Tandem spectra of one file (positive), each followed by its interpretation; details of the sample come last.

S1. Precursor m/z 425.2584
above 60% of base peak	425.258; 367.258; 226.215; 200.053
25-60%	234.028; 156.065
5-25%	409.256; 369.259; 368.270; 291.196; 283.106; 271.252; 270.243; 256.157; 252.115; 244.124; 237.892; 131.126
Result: Tentative composition C20H38N2NaO6+. Another ion of the same compound would help confirm this. (p = 0.50). tR 271 s.
Assigned peaks: 156.065: C7H10NO3+; 226.215: C14H28NO+; 256.157: C13H22NO4+; 270.243: C16H32NO2+; 291.196: C18H27O3+; 369.259: C19H38NaO5+ loss of CN2O; 425.258: C20H38N2NaO6+ precursor

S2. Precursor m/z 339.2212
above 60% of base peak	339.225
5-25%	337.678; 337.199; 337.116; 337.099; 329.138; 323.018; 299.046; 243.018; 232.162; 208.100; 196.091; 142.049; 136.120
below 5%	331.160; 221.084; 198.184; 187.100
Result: Tentative composition C16H32N2NaO4+. Another ion of the same compound would help confirm this. tR 236 s.

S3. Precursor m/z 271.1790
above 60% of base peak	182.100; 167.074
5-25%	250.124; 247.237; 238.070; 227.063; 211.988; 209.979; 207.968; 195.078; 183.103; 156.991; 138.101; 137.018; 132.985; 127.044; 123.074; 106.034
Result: Tentative composition C17H23N2O+. Some main peaks are unassigned, so the spectrum may be mixed. tR 134 s.

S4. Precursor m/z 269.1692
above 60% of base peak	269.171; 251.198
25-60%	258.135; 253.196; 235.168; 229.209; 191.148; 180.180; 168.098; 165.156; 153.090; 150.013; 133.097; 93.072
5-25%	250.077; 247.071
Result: Ion formula C13H26NaO4+; adduct and structure open. Another ion of the same compound would help confirm this. Some main peaks are unassigned, so the spectrum may be mixed. tR 307 s.

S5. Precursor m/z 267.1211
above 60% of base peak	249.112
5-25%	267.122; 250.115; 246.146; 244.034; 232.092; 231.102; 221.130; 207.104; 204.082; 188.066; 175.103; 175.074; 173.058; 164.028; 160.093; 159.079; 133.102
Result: Tentative composition C14H19O5+. Another ion of the same compound would help confirm this. (p = 0.57). tR 166 s.
Assigned peaks: 133.102: C10H13+; 159.079: C11H11O+; 173.058: C11H9O2+ loss of C3H10O3; 175.074: C11H11O2+ loss of C3H8O3; 231.102: C14H15O3+ loss of 2 H2O; 249.112: C14H17O4+ loss of H2O; 267.122: C14H19O5+ precursor

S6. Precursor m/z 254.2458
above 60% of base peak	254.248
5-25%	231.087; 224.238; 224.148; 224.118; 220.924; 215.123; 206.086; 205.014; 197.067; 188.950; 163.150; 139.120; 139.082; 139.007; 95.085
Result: Tentative composition C16H32NO+. Another ion of the same compound would help confirm this. tR 310 s.

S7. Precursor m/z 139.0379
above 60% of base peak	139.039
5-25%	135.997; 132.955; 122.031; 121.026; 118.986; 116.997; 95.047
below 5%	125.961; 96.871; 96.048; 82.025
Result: Tentative composition C7H7O3+. May be an in-source fragment. tR 259 s.

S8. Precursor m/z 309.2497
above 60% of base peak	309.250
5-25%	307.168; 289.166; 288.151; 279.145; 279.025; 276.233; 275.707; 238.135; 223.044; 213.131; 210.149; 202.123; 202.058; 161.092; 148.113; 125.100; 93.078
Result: Ion formula C16H34N2NaO2+; adduct and structure open. Another ion of the same compound would help confirm this. tR 290 s.

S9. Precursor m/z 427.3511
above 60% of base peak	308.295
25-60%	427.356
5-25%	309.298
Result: [M+H]+ of C24H46N2O4; a weak lead is CCCCCCCCC=CCCCCCCCC(=O)NCCN(CCO)CC(=O)O or something close to it. Class: Carboxylic acids and derivatives. (p = 0.68). tR 355 s.
Candidates for C24H46N2O4 [M+H]+, with the chance of each: CCCCCCCCC=CCCCCCCCC(=O)NCCN(CCO)CC(=O)O: 0.68; CCCCCCCCC=CCCCCCCCC(=O)NCC[N+]([O-])(CC)CC(=O)O (in silico): 0.03; none of these: 0.29
Assigned peaks: 308.295: C20H38NO+; 427.356: C24H47N2O4+ precursor

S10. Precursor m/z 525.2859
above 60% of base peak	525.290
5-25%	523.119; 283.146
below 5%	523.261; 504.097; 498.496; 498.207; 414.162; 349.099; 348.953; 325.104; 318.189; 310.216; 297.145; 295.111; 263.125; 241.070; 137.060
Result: Tentative composition C22H46NaO12+. Another ion of the same compound would help confirm this. tR 158 s.

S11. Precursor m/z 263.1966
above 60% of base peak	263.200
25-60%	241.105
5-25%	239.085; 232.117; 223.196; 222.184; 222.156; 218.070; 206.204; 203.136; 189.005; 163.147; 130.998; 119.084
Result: Ion formula C15H28NaO2+; adduct and structure open. Another ion of the same compound would help confirm this. tR 422 s.

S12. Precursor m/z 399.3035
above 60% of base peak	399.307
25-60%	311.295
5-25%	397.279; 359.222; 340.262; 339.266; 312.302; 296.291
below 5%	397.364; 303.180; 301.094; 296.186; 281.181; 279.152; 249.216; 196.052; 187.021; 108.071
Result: Tentative composition C21H44NaO5+. Another ion of the same compound would help confirm this. tR 417 s.

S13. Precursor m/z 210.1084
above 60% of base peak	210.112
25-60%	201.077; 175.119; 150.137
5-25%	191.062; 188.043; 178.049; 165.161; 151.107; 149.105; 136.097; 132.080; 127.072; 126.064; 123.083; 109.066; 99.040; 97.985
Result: Tentative composition C9H17NNaO3+. Another ion of the same compound would help confirm this. Some main peaks are unassigned, so the spectrum may be mixed. tR 157 s.

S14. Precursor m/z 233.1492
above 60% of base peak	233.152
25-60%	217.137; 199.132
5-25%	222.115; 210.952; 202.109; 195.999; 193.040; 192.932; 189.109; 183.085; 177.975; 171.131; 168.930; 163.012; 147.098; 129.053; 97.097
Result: Tentative composition C13H22NaO2+. Another ion of the same compound would help confirm this. Some main peaks are unassigned, so the spectrum may be mixed. tR 262 s.

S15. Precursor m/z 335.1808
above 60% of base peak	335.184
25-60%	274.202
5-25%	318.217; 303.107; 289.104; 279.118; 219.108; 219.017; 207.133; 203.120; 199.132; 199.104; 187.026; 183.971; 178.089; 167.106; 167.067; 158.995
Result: Tentative composition C17H28NaO5+. The call may need more than this one scan. Some main peaks are unassigned, so the spectrum may be mixed. tR 228 s.

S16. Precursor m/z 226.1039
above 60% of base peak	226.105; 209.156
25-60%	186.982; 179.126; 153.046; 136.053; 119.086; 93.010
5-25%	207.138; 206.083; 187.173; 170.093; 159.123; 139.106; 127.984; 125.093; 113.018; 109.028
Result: Tentative composition C9H17NNaO4+. Another ion of the same compound would help confirm this. Some main peaks are unassigned, so the spectrum may be mixed. tR 160 s.

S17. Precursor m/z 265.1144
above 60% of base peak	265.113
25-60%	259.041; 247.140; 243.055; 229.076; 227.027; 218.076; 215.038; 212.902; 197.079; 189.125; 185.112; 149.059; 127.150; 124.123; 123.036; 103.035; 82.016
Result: Tentative composition C11H18N2NaO4+. Another ion of the same compound would help confirm this. Some main peaks are unassigned, so the spectrum may be mixed. tR 144 s.

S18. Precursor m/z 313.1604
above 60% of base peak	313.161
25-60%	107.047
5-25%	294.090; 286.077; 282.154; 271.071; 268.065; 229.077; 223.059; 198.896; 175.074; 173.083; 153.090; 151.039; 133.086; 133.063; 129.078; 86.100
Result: Tentative composition C14H26NaO6+. Another ion of the same compound would help confirm this. Some main peaks are unassigned, so the spectrum may be mixed. tR 197 s.

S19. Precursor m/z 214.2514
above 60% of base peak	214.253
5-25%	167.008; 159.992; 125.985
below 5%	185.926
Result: Tentative composition C14H32N+. tR 316 s.

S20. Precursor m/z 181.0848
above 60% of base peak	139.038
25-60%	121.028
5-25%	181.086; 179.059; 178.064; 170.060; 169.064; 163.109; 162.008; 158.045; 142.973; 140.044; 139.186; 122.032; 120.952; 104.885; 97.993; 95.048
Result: Likely Propylparaben, CCCOC(=O)c1ccc(O)cc1 (C10H12O3, [M+H]+). (p = 0.71). tR 257 s.
Candidates for C10H12O3 [M+H]+, with the chance of each: Propylparaben, CCCOC(=O)c1ccc(O)cc1: 0.71; Isopropylparaben, CC(C)OC(=O)c1ccc(O)cc1: 0.05; none of these: 0.24
Assigned peaks: 95.048: C6H7O+ (*c1ccc(O)cc1); 121.028: C7H5O2+ (*C(=O)c1ccc(O)cc1); 139.038: C7H7O3+ loss of C3H6; 181.086: C10H13O3+ precursor

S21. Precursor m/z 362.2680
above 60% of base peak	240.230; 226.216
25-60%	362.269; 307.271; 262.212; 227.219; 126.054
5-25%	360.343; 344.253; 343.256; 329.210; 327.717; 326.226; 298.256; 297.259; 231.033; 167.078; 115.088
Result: Tentative composition C22H36NO3+. tR 283 s.

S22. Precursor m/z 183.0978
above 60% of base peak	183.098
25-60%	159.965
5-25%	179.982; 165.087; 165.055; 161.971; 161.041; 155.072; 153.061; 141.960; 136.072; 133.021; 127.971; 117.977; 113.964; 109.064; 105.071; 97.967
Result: Tentative composition C6H11N6O+. The call may need more than this one scan. tR 88 s.

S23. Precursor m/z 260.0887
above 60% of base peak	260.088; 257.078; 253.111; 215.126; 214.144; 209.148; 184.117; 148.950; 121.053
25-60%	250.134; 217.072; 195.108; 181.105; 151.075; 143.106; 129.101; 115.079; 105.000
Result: Tentative composition C12H15NNaO4+. Another ion of the same compound would help confirm this. Some main peaks are unassigned, so the spectrum may be mixed. tR 174 s.

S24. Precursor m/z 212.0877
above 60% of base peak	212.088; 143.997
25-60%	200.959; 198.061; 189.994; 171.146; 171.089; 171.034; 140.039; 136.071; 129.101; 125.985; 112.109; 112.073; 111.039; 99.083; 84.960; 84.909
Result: Tentative composition C8H15NNaO4+. Another ion of the same compound would help confirm this. Some main peaks are unassigned, so the spectrum may be mixed. tR 131 s.

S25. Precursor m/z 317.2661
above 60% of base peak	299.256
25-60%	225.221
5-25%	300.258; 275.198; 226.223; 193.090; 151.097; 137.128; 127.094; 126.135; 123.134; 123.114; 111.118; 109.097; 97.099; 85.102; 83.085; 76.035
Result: A weak lead: MG 15:0, C18H36O4, [M+H]+. (p = 0.64). tR 413 s.
Assigned peaks: 83.085: C6H11+; 85.102: C6H13+; 97.099: C7H13+; 111.118: C8H15+; 151.097: C6H15O4+; 225.221: C15H29O+ loss of C3H8O3; 299.256: C18H35O3+ loss of H2O

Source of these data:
Species: Homo sapiens
Instrument: maXis
Time: 4 months after first collection (Time2)
Material: hand skin swab
Method: maXis Impact, ESI positive
Extract: ethanol-water (1:1)
Data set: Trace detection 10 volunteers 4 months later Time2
